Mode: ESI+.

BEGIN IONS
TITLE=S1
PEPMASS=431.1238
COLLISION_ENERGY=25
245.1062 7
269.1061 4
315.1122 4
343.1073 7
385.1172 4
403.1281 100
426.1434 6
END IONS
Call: Mass differences fit CO to 403.1281. Candidate ion formulas, none certain: C16H23N4O8S+ (72% of fragment height). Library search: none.

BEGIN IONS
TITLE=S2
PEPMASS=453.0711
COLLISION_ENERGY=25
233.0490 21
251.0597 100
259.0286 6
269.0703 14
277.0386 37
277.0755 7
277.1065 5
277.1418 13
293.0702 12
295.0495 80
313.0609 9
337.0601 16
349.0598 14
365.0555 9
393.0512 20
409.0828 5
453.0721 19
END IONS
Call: Mass differences fit C2H4O2 to 393.0512, C6H8O6 to 277.0386. Candidate ion formulas, none certain: C16H23O11P2+ (90% of fragment height); C21H19NaO8P+ (90% of fragment height). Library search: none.

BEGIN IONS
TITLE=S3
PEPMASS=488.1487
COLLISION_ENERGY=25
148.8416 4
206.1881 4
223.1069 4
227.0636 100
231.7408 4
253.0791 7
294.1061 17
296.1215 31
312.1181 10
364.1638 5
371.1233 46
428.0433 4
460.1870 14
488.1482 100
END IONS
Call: Candidate ion formulas, none certain: C23H26N3O7S+ (58% of fragment height). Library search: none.

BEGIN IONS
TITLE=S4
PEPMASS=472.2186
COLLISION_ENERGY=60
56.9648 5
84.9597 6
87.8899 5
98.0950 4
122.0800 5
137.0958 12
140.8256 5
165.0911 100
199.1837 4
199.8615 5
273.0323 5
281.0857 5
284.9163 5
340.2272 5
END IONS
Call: Ion formula probably C22H34NO10+. This scan alone may not settle the call.
Peaks: 165.0911 C10H13O2+ | 137.0958 C9H13O+
Candidates for C22H30O10 [M+NH4]+, with the chance of each: alpha-CEHC glucuronide, Cc1c(C)c2c(c(C)c1OC1OC(C(=O)O)C(O)C(O)C1O)CCC(C)(CCC(=O)O)O2 0.11 | something else 0.89

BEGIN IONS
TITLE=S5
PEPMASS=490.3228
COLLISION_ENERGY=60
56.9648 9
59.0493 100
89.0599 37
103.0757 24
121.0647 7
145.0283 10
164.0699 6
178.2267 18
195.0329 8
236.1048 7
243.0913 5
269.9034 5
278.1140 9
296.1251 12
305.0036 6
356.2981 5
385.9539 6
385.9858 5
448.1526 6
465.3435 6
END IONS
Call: C21H48NO11+; most likely C21H44O11 as [M+NH4]+. No structure assigned.
Peaks: 164.0699 C9H10NO2+ | 145.0283 C9H5O2+ | 121.0647 C8H9O+ | 103.0757 C5H11O2+ | 89.0599 C4H9O2+ | 59.0493 C3H7O+
Candidates for C21H44O11 [M+NH4]+, with the chance of each: COCCOCCOCCOCCOCCOCCOCCOCCOCCOCCO 0.46 | OCCCOCCOCCOCCOCCOCCOCCOCCOCCOCCO (in silico) 0.04 | something else 0.50

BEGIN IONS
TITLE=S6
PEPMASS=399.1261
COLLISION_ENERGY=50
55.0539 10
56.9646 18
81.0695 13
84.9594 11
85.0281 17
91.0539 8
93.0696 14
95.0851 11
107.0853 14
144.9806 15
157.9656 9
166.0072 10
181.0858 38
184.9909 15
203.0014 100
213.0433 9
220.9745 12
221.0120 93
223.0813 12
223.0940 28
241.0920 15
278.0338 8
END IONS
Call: Ion formula probably C16H24NaO10+. This scan alone may not settle the call.

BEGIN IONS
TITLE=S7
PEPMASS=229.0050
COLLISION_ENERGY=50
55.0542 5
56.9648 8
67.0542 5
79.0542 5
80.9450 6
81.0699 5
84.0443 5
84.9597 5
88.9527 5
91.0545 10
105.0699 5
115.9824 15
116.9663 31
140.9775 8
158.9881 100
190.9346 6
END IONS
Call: No confident formula. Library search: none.

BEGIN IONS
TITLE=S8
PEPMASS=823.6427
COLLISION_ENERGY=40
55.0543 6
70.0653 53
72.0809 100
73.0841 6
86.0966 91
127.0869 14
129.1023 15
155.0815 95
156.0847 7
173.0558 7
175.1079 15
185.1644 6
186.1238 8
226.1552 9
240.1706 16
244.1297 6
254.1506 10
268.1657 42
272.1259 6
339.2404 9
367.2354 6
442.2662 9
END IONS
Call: Fragments with one fitting formula: 173.0558 C6H9N2O4+, 155.0815 C7H11N2O2+, 129.1023 C6H13N2O+, 127.0869 C6H11N2O+, 86.0966 C5H12N+, 72.0809 C4H10N+, 70.0653 C4H8N+, 55.0543 C4H7+. No confident formula. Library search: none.

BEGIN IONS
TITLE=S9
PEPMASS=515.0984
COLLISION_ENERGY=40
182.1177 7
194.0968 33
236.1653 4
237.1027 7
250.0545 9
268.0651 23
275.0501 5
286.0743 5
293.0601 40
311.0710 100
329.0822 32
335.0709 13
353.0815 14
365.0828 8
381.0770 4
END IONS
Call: Ion formula probably C28H19O10+. This scan alone may not settle the call.
Peaks: 381.0770 C24H13O5+ | 353.0815 C23H13O4+ | 329.0822 C21H13O4+ | 311.0710 C21H11O3+

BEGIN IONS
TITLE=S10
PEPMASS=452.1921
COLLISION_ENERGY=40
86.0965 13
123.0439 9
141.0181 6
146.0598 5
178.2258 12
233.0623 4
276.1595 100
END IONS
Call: Ion formula probably C22H30NO9+.
Peaks: 276.1595 C16H22NO3+ | 146.0598 C9H8NO+ | 141.0181 C6H5O4+ | 123.0439 C7H7O2+ | 86.0965 C5H12N+

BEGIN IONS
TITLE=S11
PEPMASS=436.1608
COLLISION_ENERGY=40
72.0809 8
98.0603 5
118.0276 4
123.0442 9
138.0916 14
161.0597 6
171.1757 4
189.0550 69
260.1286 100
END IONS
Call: C21H26NO9+; most likely C21H25NO9 as [M+H]+. No structure assigned. Class: Organooxygen compounds.
Peaks: 260.1286 C15H18NO3+ | 189.0550 C11H9O3+ | 161.0597 C10H9O2+ | 138.0916 C8H12NO+ | 123.0442 C7H7O2+ | 98.0603 C5H8NO+ | 72.0809 C4H10N+

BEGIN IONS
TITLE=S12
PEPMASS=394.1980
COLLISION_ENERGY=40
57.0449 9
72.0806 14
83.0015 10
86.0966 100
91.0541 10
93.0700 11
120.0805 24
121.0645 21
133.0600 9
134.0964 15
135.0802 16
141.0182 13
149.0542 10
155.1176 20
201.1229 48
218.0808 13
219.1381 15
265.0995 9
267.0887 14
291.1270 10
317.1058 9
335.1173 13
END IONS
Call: C19H28N3O6+; most likely C19H27N3O6 as [M+H]+. No structure assigned. This scan alone may not settle the call.
Peaks: 267.0887 C16H13NO3+• | 219.1381 C14H19O2+ | 218.0808 C12H12NO3+ | 201.1229 C9H17N2O3+ | 155.1176 C8H15N2O+ | 141.0182 C6H5O4+ | 135.0802 C9H11O+ | 134.0964 C9H12N+ | 133.0600 C4H9N2O3+ | 121.0645 C8H9O+ | 120.0805 C8H10N+ | 93.0700 C7H9+ | 91.0541 C7H7+ | 86.0966 C5H12N+ | 72.0806 C4H10N+ | 57.0449 C2H5N2+

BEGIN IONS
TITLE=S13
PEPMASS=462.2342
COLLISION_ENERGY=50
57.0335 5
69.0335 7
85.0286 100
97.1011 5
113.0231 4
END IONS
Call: Ion formula probably C21H36NO10+.
Peaks: 113.0231 C5H5O3+ | 97.1011 C7H13+ | 85.0286 C4H5O2+ | 69.0335 C4H5O+ | 57.0335 C3H5O+

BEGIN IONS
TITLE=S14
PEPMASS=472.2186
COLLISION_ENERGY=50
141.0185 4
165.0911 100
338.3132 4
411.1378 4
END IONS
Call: Ion formula probably C22H34NO10+. This scan alone may not settle the call.
Peaks: 165.0911 C10H13O2+ | 141.0185 C6H5O4+
Candidates for C22H30O10 [M+NH4]+, with the chance of each: alpha-CEHC glucuronide, Cc1c(C)c2c(c(C)c1OC1OC(C(=O)O)C(O)C(O)C1O)CCC(C)(CCC(=O)O)O2 0.11 | something else 0.89

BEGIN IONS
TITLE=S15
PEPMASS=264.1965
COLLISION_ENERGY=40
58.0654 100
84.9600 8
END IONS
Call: Tentatively Tramadol, COc1cccc(C2(O)CCCCC2CN(C)C)c1 or a related isomer (C16H25NO2, [M+H]+).
Peaks: 58.0654 C3H8N+
Candidates for C16H25NO2 [M+H]+, with the chance of each: Tramadol, COc1cccc(C2(O)CCCCC2CN(C)C)c1 0.33 | Desvenlafaxine, CN(C)CC(c1ccc(O)cc1)C1(O)CCCCC1 0.12 | CC1CCCC(CN(C)C)C1(O)c1cccc(O)c1 0.04 | something else 0.51

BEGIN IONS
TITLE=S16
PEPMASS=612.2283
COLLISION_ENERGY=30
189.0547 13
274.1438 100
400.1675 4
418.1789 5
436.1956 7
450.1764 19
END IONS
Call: C28H38NO14+; most likely C28H37NO14 as [M+H]+. No structure assigned.
Peaks: 450.1764 C22H28NO9+ | 274.1438 C16H20NO3+ | 189.0547 C11H9O3+

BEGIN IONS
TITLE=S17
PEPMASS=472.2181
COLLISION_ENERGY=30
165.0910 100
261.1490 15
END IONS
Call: C22H34NO10+; most likely C22H30O10 as [M+NH4]+. No structure assigned.
Peaks: 261.1490 C16H21O3+ | 165.0910 C10H13O2+
Candidates for C22H30O10 [M+NH4]+, with the chance of each: alpha-CEHC glucuronide, Cc1c(C)c2c(c(C)c1OC1OC(C(=O)O)C(O)C(O)C1O)CCC(C)(CCC(=O)O)O2 0.17 | something else 0.83

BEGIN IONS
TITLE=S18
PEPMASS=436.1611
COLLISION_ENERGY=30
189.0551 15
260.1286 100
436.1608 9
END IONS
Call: Ion formula probably C21H26NO9+.
Peaks: 436.1608 precursor | 260.1286 C15H18NO3+ | 189.0551 C11H9O3+

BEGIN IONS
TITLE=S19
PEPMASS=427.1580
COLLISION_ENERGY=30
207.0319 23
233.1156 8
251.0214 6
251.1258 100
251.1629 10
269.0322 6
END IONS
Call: C18H28NaO10+; most likely C18H28O10 as [M+Na]+. No structure assigned.
Peaks: 251.1629 C13H24NaO3+ | 251.1258 C12H20NaO4+ | 233.1156 C12H18NaO3+

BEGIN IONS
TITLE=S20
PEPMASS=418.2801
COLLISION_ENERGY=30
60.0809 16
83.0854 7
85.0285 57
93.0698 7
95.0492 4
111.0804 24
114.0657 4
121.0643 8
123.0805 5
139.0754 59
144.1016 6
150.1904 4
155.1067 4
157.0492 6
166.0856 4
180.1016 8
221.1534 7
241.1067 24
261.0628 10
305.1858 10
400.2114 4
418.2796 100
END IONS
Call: A weak lead: CAR 14:1;O3, C21H39NO7, [M+H]+.
Peaks: 418.2796 precursor | 221.1534 C14H21O2+ | 180.1016 C10H14NO2+ | 166.0856 C9H12NO2+ | 157.0492 C7H9O4+ | 155.1067 C9H15O2+ | 144.1016 C7H14NO2+ | 139.0754 C8H11O2+ | 123.0805 C8H11O+ | 121.0643 C8H9O+ | 111.0804 C7H11O+ | 95.0492 C6H7O+ | 93.0698 C7H9+ | 85.0285 C4H5O2+ | 83.0854 C6H11+ | 60.0809 C3H10N+

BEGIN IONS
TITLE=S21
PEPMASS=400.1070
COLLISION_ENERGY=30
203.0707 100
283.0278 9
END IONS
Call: Candidate ion formulas, none certain: C17H22NO8S+ (77% of fragment height). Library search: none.

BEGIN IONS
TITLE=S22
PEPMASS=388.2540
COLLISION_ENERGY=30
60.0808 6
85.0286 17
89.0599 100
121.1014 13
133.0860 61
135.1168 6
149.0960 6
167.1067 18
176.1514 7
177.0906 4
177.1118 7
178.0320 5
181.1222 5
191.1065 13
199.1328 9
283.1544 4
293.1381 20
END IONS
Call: [M+NH4]+ of C16H34O9, probably Octaethylene glycol, OCCOCCOCCOCCOCCOCCOCCOCCO.
Peaks: 199.1328 C11H19O3+ | 191.1065 C12H15O2+ | 181.1222 C11H17O2+ | 177.1118 C8H17O4+ (*CCOCCOCCOCCO) | 177.0906 C11H13O2+ | 167.1067 C10H15O2+ | 149.0960 C10H13O+ | 135.1168 C10H15+ | 133.0860 C6H13O3+ (*CCOCCOCCO) | 121.1014 C9H13+ | 89.0599 C4H9O2+ (*CCOCCO) | 85.0286 C4H5O2+
Candidates for C16H34O9 [M+NH4]+, with the chance of each: Octaethylene glycol, OCCOCCOCCOCCOCCOCCOCCOCCO 0.83 | something else 0.17

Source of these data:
Species named by the depositors: Homo sapiens
Project: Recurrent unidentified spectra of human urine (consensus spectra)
